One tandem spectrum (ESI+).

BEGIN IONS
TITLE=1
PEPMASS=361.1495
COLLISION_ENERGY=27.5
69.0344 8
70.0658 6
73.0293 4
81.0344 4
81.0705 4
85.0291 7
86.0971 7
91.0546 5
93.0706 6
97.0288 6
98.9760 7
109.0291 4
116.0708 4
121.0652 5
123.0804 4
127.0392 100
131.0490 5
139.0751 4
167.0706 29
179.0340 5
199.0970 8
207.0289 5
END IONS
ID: Ion C16H25O9+, likely [M+H]+ of C16H24O9; structure open. Confidence 0.89.
Assigned peaks: m/z 69.0344 C4H5O+; m/z 73.0293 C3H5O2+; m/z 81.0344 C5H5O+; m/z 81.0705 C6H9+; m/z 85.0291 C4H5O2+; m/z 91.0546 C7H7+; m/z 93.0706 C7H9+; m/z 97.0288 C5H5O2+; m/z 121.0652 C8H9O+; m/z 127.0392 C6H7O3+; m/z 131.0490 C9H7O+; m/z 139.0751 C8H11O2+; m/z 167.0706 C9H11O3+; m/z 179.0340 C9H7O4+; m/z 199.0970 C10H15O4+

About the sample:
Species named by the depositors: Punica granatum
MS platform: Q Exactive
Study: Reference metabolome of Punica granatum, several tissues, redundant spectra removed
